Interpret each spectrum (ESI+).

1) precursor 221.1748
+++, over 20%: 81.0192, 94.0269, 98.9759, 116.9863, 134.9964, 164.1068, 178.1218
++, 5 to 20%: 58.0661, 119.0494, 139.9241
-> By mass alone: 58.0661 C3H8N+. Eluted at 5.3 min.

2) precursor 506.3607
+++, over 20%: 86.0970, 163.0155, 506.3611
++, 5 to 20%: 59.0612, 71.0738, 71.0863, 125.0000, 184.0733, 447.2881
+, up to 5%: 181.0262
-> Best ion formula, uncertain: C26H53NO6P+. Likely class: Glycerophospholipids. This scan alone may not settle the call. Confidence 0.78. Eluted at 5.3 min.

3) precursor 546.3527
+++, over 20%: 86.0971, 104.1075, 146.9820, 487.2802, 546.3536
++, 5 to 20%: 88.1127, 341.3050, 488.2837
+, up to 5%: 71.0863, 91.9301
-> Main product ions: 487.2802 C23H45NaO7P+, 146.9820 C2H5NaO4P+, 104.1075 C5H14NO+, 86.0971 C5H12N+. Likely formula C26H54NO7P ([M+Na]+, ion C26H54NNaO7P+). Likely class: Glycerophospholipids. Confidence 0.98. Eluted at 5.3 min.

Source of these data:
Organism: Homo sapiens
Acquired on: Q-Exactive
Preparation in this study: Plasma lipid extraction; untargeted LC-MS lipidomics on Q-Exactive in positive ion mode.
Clinical group: early-stage lung cancer
Method: positive mode LC-MS, Q-Exactive
Material: plasma
Study: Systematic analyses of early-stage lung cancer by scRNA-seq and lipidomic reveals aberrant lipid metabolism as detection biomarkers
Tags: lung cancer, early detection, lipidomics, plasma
